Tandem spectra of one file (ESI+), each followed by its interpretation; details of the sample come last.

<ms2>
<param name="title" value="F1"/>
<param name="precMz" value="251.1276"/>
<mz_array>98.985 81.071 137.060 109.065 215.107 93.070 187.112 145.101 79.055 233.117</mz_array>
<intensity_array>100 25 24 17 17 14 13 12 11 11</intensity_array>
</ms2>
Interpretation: Composition C14H19O4+; not identified further. (p = 1.00). CE 27.5.
Peak formulas, by exact mass: 79.055: C6H7+ (loss of C8H12O4); 81.071: C6H9+ (loss of C8H10O4); 93.070: C7H9+ (loss of C7H10O4); 109.065: C7H9O+ (loss of C7H10O3); 137.060: C8H9O2+ (loss of C6H10O2); 145.101: C11H13+ (loss of C3H6O4); 187.112: C13H15O+ (loss of CH2O2 + H2O); 215.107: C14H15O2+ (loss of 2 H2O); 233.117: C14H17O3+ (loss of H2O)

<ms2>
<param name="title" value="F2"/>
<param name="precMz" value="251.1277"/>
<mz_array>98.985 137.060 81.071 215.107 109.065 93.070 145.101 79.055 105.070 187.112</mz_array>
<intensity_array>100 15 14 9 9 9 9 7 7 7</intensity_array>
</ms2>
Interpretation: Composition C14H19O4+; not identified further. Some main peaks are unassigned, so the spectrum may be mixed. CE 27.5.

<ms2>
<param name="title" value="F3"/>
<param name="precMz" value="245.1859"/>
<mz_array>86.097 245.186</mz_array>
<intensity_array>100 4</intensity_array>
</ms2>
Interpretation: [M+H]+ of C12H24N2O3; a weak lead is Leucylleucine, CC(C)CC(N)C(=O)NC(CC(C)C)C(=O)O or something close to it. (p = 0.53). CE 27.5.
Peak formulas, by exact mass: 86.097: C5H12N+ (loss of C7H13NO3); 245.186: C12H25N2O3+ (precursor)
Candidates for C12H24N2O3 [M+H]+, with the chance of each: Leucylleucine, CC(C)CC(N)C(=O)NC(CC(C)C)C(=O)O, p=53%; H-Leu-Ile-OH, CCC(C)C(NC(=O)C(N)CC(C)C)C(=O)O, p=7%; H-Ile-Leu-OH, CCC(C)C(N)C(=O)NC(CC(C)C)C(=O)O, p=4%; other, p=36%

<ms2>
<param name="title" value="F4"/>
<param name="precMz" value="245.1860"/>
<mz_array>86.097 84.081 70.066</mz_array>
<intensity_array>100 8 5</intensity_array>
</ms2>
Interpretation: [M+H]+ of C12H24N2O3; a weak lead is H-Leu-Ile-OH, CCC(C)C(NC(=O)C(N)CC(C)C)C(=O)O or something close to it. (p = 0.56). CE 27.5.
Peak formulas, by exact mass: 70.066: C4H8N+ (loss of C8H17NO3); 84.081: C5H10N+ (loss of C7H15NO3); 86.097: C5H12N+ (loss of C7H13NO3)

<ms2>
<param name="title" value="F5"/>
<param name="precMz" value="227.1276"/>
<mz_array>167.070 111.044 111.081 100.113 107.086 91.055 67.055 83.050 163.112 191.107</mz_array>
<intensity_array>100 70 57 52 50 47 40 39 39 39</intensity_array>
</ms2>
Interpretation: Losses from the precursor: 2 H2O to 191.107, CH2O2 + H2O to 163.112. Low-mass fragments fit 163.112 C11H15O+, 111.081 C7H11O+, 111.044 C6H7O2+, 107.086 C8H11+, 91.055 C7H7+. No formula scored well. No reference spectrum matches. CE 27.5.

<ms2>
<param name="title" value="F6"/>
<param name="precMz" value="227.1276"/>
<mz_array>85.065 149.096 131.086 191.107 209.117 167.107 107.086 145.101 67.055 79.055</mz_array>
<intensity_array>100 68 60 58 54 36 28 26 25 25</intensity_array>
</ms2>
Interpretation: [M+H]+ of C12H18O4, probably 12-hydroxyjasmonic acid, O=C(O)CC1CCC(=O)C1CC=CCCO. Class: Fatty Acyls. (p = 0.88). CE 27.5.
Peak formulas, by exact mass: 67.055: C5H7+ (loss of C7H12O4); 79.055: C6H7+ (loss of C6H12O4); 85.065: C5H9O+ (*CC=CCCO); 107.086: C8H11+ (loss of C4H8O4); 131.086: C10H11+ (loss of C2H8O4); 145.101: C11H13+ (loss of CH6O4); 149.096: C10H13O+ (loss of C2H6O3); 167.107: C10H15O2+ (*C1CCC(=O)C1CC=CCCO); 191.107: C12H15O2+ (loss of 2 H2O); 209.117: C12H17O3+ (loss of H2O)
Candidates for C12H18O4 [M+H]+, with the chance of each: 12-hydroxyjasmonic acid, O=C(O)CC1CCC(=O)C1CC=CCCO, p=88%; 5-[2-(5-acetyloxolan-2-yl)ethyl]oxolan-2-one, CC(=O)C1CCC(CCC2CCC(=O)O2)O1, p=3%; other, p=9%

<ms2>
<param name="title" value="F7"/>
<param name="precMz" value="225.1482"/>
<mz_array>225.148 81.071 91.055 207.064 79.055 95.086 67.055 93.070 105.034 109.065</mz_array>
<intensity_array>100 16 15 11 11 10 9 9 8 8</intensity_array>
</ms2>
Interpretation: C13H21O3+; most likely C13H20O3 as [M+H]+. No structure assigned. (p = 0.85). CE 27.5.
Peak formulas, by exact mass: 67.055: C5H7+ (loss of C8H14O3); 79.055: C6H7+ (loss of C7H14O3); 81.071: C6H9+ (loss of C7H12O3); 91.055: C7H7+ (loss of C6H14O3); 93.070: C7H9+ (loss of C6H12O3); 95.086: C7H11+ (loss of C6H10O3); 105.034: C7H5O+ (loss of C6H16O2); 109.065: C7H9O+ (loss of C6H12O2); 225.148: C13H21O3+ (precursor)
Candidates for C13H20O3 [M+H]+, with the chance of each: Methyl jasmonate, CCC=CCC1C(=O)CCC1CC(=O)OC, p=15%; other, p=85%

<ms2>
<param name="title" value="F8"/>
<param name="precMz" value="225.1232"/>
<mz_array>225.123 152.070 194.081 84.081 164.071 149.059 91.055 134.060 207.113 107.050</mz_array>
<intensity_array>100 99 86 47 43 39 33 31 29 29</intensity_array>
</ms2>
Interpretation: Tentative composition C11H17N2O3+. (p = 0.70). CE 27.5.
Peak formulas, by exact mass: 84.081: C5H10N+ (loss of C6H7NO3); 91.055: C7H7+ (loss of C4H10N2O3); 107.050: C7H7O+ (loss of C4H10N2O2); 134.060: C8H8NO+ (loss of C3H9NO2); 149.059: C9H9O2+ (loss of C2H8N2O); 152.070: C8H10NO2+ (loss of C3H7NO); 164.071: C9H10NO2+ (loss of C2H7NO); 194.081: C10H12NO3+ (loss of CH5N); 207.113: C11H15N2O2+ (loss of H2O); 225.123: C11H17N2O3+ (precursor)

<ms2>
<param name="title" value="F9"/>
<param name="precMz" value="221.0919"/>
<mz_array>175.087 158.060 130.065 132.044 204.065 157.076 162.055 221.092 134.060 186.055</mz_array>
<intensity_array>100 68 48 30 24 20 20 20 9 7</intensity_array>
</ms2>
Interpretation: [M+H]+ of C11H12N2O3; best candidate, uncertain: Oxindolylalanine, NC(CC1C(=O)Nc2ccccc21)C(=O)O. (p = 0.63). CE 27.5.
Peak formulas, by exact mass: 130.065: C9H8N+ (loss of C2H5NO3); 132.044: C8H6NO+ (loss of C3H7NO2); 134.060: C8H8NO+ (loss of C3H5NO2); 157.076: C10H9N2+ (loss of CH2O2 + H2O); 158.060: C10H8NO+ (loss of CH5NO2); 162.055: C9H8NO2+ (loss of C2H5NO); 175.087: C10H11N2O+ (loss of CH2O2); 186.055: C11H8NO2+ (loss of H2O + NH3); 204.065: C11H10NO3+ (loss of NH3); 221.092: C11H13N2O3+ (precursor)
Candidates for C11H12N2O3 [M+H]+, with the chance of each: Oxindolylalanine, NC(CC1C(=O)Nc2ccccc21)C(=O)O, p=63%; O=C(O)C1CC2c3ccccc3NOC2N1, p=4%; 2-(3-amino-2-oxo-3,4-dihydro-1H-quinolin-4-yl)acetic acid, NC1C(=O)Nc2ccccc2C1CC(=O)O, p=4%; O=C(O)C1CC2(O)c3ccccc3NC2N1, p=3%; other, p=26%

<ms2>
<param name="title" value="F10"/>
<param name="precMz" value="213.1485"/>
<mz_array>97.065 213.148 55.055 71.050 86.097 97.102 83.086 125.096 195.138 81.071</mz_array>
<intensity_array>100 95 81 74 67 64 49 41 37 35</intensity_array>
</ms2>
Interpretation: Losses from the precursor: H2O to 195.138. Low-mass fragments fit 125.096 C8H13O+, 97.102 C7H13+, 97.065 C6H9O+. No formula scored well. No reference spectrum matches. CE 27.5.

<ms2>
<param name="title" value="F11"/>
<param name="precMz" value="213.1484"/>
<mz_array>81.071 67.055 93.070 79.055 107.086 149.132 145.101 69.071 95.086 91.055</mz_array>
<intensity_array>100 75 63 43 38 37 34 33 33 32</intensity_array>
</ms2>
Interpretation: Losses from the precursor: CH2O2 + H2O to 149.132. Low-mass fragments fit 149.132 C11H17+, 107.086 C8H11+, 95.086 C7H11+, 93.070 C7H9+. No formula scored well. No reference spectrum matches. CE 27.5.

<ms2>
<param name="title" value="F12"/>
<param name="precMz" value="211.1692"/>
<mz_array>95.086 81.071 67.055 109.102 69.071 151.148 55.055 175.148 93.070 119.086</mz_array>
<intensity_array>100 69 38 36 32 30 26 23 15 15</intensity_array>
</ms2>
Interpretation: Probably FA 13:1;O, C13H24O3, as [M+H-H2O]+. (p = 0.74). CE 27.5.
Peak formulas, by exact mass: 55.055: C4H7+ (loss of C9H16O2); 67.055: C5H7+ (loss of C8H16O2); 69.071: C5H9+ (loss of C8H14O2); 81.071: C6H9+ (loss of C7H14O2); 93.070: C7H9+ (loss of C6H14O2); 95.086: C7H11+ (loss of C6H12O2); 109.102: C8H13+ (loss of C5H10O2); 151.148: C11H19+ (loss of C2H4O2); 175.148: C13H19+ (loss of 2 H2O)

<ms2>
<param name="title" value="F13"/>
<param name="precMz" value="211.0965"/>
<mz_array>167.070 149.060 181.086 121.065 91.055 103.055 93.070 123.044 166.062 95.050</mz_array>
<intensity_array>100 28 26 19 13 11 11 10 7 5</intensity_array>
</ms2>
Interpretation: C11H15O4+; most likely C11H14O4 as [M+H]+. No structure assigned. (p = 0.71). CE 27.5.
Peak formulas, by exact mass: 91.055: C7H7+ (loss of C4H8O4); 93.070: C7H9+ (loss of C4H6O4); 95.050: C6H7O+ (loss of C5H8O3); 103.055: C8H7+ (loss of C3H8O4); 121.065: C8H9O+ (loss of C3H6O3); 123.044: C7H7O2+ (loss of C4H8O2); 149.060: C9H9O2+ (loss of C2H6O2); 167.070: C9H11O3+ (loss of C2H4O); 181.086: C10H13O3+ (loss of CH2O)
Candidates for C11H14O4 [M+H]+, with the chance of each: 3-(4-hydroxy-3,5-dimethoxyphenyl)propanal, COc1cc(CCC=O)cc(OC)c1O, p=16%; other, p=84%

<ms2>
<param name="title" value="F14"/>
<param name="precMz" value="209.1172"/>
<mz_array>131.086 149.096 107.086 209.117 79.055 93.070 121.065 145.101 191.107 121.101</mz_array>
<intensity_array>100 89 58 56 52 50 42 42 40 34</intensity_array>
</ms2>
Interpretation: [M+H-H2O]+ of C12H18O4; a weak lead is 12-hydroxyjasmonic acid, O=C(O)CC1CCC(=O)C1CC=CCCO or something close to it. (p = 0.64). CE 27.5.
Peak formulas, by exact mass: 79.055: C6H7+ (loss of C6H10O3); 93.070: C7H9+ (loss of C5H8O3); 107.086: C8H11+ (loss of C4H6O3); 121.065: C8H9O+ (loss of C4H8O2); 121.101: C9H13+ (loss of C3H4O3); 131.086: C10H11+ (loss of C2H6O3); 145.101: C11H13+ (loss of CH2O2 + H2O); 149.096: C10H13O+ (loss of C2H4O2); 191.107: C12H15O2+ (loss of H2O); 209.117: C12H17O3+ (precursor)
Candidates for C12H18O4 [M+H-H2O]+, with the chance of each: 12-hydroxyjasmonic acid, O=C(O)CC1CCC(=O)C1CC=CCCO, p=23%; 4'-hydroxyjasmonic acid, CC(O)C=CCC1C(=O)CCC1CC(=O)O, p=6%; other, p=71%

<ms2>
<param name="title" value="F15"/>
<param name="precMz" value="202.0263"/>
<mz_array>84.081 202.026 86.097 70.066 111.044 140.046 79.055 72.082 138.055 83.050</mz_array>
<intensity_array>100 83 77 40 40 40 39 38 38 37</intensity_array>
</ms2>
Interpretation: Low-mass fragments fit 138.055 C7H8NO2+, 111.044 C6H7O2+, 83.050 C5H7O+. No formula scored well. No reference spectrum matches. CE 27.5.

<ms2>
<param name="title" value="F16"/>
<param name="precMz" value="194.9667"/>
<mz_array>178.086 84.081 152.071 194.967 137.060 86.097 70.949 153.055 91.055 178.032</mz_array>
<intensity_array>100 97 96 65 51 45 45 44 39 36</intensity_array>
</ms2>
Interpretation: No formula scored well. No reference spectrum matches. CE 27.5.

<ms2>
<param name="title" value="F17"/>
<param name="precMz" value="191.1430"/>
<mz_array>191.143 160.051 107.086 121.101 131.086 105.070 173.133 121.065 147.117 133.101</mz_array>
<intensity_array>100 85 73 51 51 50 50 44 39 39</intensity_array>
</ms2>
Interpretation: Composition C13H19O+; not identified further. (p = 1.00). CE 27.5.
Peak formulas, by exact mass: 105.070: C8H9+ (loss of C5H10O); 107.086: C8H11+ (loss of C5H8O); 121.065: C8H9O+ (loss of C5H10); 121.101: C9H13+ (loss of C4H6O); 131.086: C10H11+ (loss of C3H8O); 133.101: C10H13+ (loss of C3H6O); 147.117: C11H15+ (loss of C2H4O); 173.133: C13H17+ (loss of H2O); 191.143: C13H19O+ (precursor)

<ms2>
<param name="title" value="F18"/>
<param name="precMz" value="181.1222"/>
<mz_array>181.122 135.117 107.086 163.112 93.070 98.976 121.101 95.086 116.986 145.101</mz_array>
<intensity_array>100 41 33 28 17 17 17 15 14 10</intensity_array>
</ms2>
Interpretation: [M+H]+ of C11H16O2, probably Dihydroactinidiolide, CC1(C)CCCC2(C)OC(=O)C=C12. (p = 0.81). CE 27.5.
Peak formulas, by exact mass: 93.070: C7H9+ (loss of C4H8O2); 95.086: C7H11+ (loss of C4H6O2); 107.086: C8H11+ (loss of C3H6O2); 121.101: C9H13+ (loss of C2H4O2); 135.117: C10H15+ (loss of CH2O2); 145.101: C11H13+ (loss of 2 H2O); 163.112: C11H15O+ (loss of H2O); 181.122: C11H17O2+ (precursor)
Candidates for C11H16O2 [M+H]+, with the chance of each: Dihydroactinidiolide, CC1(C)CCCC2(C)OC(=O)C=C12, p=81%; other, p=19%

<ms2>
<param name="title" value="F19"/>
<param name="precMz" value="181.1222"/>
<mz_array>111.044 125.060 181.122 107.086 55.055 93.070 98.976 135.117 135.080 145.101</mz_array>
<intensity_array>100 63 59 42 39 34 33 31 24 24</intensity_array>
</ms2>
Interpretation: C11H17O2+; most likely C11H16O2 as [M+H]+. No structure assigned. (p = 0.83). CE 27.5.
Peak formulas, by exact mass: 55.055: C4H7+ (loss of C7H10O2); 93.070: C7H9+ (loss of C4H8O2); 107.086: C8H11+ (loss of C3H6O2); 111.044: C6H7O2+ (loss of C5H10); 125.060: C7H9O2+ (loss of C4H8); 135.080: C9H11O+ (loss of C2H6O); 135.117: C10H15+ (loss of CH2O2); 145.101: C11H13+ (loss of 2 H2O); 181.122: C11H17O2+ (precursor)

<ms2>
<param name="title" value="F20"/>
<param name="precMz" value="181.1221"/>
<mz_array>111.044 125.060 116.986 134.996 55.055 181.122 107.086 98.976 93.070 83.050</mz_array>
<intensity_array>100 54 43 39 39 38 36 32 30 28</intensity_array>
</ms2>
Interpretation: C11H17O2+; most likely C11H16O2 as [M+H]+. No structure assigned. (p = 0.74). CE 27.5.
Peak formulas, by exact mass: 55.055: C4H7+ (loss of C7H10O2); 83.050: C5H7O+ (loss of C6H10O); 93.070: C7H9+ (loss of C4H8O2); 107.086: C8H11+ (loss of C3H6O2); 111.044: C6H7O2+ (loss of C5H10); 125.060: C7H9O2+ (loss of C4H8); 181.122: C11H17O2+ (precursor)
Candidates for C11H16O2 [M+H]+, with the chance of each: Dihydroactinidiolide, CC1(C)CCCC2(C)OC(=O)C=C12, p=9%; 4-(4-methylpent-3-enyl)-2,3-dihydropyran-6-one, CC(C)=CCCC1=CC(=O)OCC1, p=7%; 3-hexyl-5-methylidenefuran-2-one, C=C1C=C(CCCCCC)C(=O)O1, p=5%; other, p=79%

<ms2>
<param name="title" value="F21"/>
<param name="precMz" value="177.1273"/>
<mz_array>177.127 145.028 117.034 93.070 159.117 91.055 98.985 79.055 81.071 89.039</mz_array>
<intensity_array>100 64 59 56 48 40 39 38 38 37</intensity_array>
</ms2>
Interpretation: Composition C12H17O+; not identified further. (p = 1.00). CE 27.5.
Peak formulas, by exact mass: 79.055: C6H7+ (loss of C6H10O); 81.071: C6H9+ (loss of C6H8O); 89.039: C7H5+ (loss of C5H12O); 91.055: C7H7+ (loss of C5H10O); 93.070: C7H9+ (loss of C5H8O); 159.117: C12H15+ (loss of H2O); 177.127: C12H17O+ (precursor)

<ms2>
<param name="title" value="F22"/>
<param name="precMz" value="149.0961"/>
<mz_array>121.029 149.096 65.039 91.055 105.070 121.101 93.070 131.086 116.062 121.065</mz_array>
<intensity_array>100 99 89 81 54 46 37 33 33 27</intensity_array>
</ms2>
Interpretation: Composition C10H13O+; not identified further. (p = 1.00). CE 27.5.
Peak formulas, by exact mass: 65.039: C5H5+ (loss of C5H8O); 91.055: C7H7+ (loss of C3H6O); 93.070: C7H9+ (loss of C3H4O); 105.070: C8H9+ (loss of C2H4O); 116.062: C9H8+•; 121.065: C8H9O+ (loss of C2H4); 121.101: C9H13+ (loss of CO); 131.086: C10H11+ (loss of H2O); 149.096: C10H13O+ (precursor)

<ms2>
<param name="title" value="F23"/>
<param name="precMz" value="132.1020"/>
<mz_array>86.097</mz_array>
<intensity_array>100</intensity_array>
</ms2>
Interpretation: [M+H]+ of C6H13NO2; a weak lead is Leucine, CC(C)CC(N)C(=O)O or something close to it. (p = 0.56). CE 27.5.
Peak formulas, by exact mass: 86.097: C5H12N+ (loss of CH2O2)
Candidates for C6H13NO2 [M+H]+, with the chance of each: Leucine, CC(C)CC(N)C(=O)O, p=56%; Isoleucine, CCC(C)C(N)C(=O)O, p=8%; other, p=36%

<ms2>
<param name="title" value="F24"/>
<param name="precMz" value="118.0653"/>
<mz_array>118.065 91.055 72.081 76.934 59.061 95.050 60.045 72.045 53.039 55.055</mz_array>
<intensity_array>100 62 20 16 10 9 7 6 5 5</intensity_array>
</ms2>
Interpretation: Composition C8H8N+; not identified further. CE 27.5.

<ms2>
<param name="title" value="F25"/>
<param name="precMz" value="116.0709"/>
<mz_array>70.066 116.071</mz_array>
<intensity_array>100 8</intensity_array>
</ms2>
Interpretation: C5H10NO2+; most likely C5H9NO2 as [M+H]+. No structure assigned. (p = 0.77). CE 27.5.
Peak formulas, by exact mass: 70.066: C4H8N+ (loss of CH2O2); 116.071: C5H10NO2+ (precursor)
Candidates for C5H9NO2 [M+H]+, with the chance of each: Proline, O=C(O)C1CCCN1, p=34%; Allylglycine, C=CCC(N)C(=O)O, p=4%; 2-amino-3-methylbut-3-enoic acid, C=C(C)C(N)C(=O)O, p=3%; other, p=59%

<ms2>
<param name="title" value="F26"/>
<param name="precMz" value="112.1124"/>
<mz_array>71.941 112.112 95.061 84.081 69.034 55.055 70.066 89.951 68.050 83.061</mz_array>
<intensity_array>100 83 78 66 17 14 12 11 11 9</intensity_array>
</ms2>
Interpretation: Tentative composition C7H14N+. The call may need more than this one scan. CE 27.5.

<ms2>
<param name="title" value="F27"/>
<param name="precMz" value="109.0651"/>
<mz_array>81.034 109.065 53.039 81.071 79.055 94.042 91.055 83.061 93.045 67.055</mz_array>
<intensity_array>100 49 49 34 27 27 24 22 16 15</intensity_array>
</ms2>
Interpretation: C7H9O+; most likely C7H8O as [M+H]+. No structure assigned. (p = 0.84). CE 27.5.
Peak formulas, by exact mass: 53.039: C4H5+ (loss of C3H4O); 67.055: C5H7+ (loss of C2H2O); 79.055: C6H7+ (loss of CH2O); 81.034: C5H5O+ (loss of C2H4); 81.071: C6H9+ (loss of CO); 91.055: C7H7+ (loss of H2O); 94.042: C6H6O+•; 109.065: C7H9O+ (precursor)

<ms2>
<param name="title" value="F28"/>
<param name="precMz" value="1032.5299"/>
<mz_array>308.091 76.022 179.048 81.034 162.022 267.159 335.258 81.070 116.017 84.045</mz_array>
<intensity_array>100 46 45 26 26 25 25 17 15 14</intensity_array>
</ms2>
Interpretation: Low-mass fragments fit 84.045 C4H6NO+. No formula scored well. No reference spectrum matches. CE 27.5.

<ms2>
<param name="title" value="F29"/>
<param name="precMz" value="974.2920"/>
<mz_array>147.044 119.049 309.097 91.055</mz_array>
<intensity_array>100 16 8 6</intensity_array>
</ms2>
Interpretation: Tentative composition C45H52NO23+. (p = 0.88). CE 27.5.
Peak formulas, by exact mass: 91.055: C7H7+; 119.049: C8H7O+; 147.044: C9H7O2+; 309.097: C15H17O7+

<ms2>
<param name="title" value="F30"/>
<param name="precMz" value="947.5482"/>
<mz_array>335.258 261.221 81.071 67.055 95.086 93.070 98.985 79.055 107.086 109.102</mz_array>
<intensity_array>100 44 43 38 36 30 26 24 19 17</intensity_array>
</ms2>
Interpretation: Low-mass fragments fit 109.102 C8H13+, 107.086 C8H11+, 95.086 C7H11+, 93.070 C7H9+. No formula scored well. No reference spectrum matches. CE 27.5.

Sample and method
Source given for the study: Portulaca oleracea
Acquired on: Q Exactive
Title: Reference metabolome of Portulaca oleracea, several tissues, redundant spectra removed
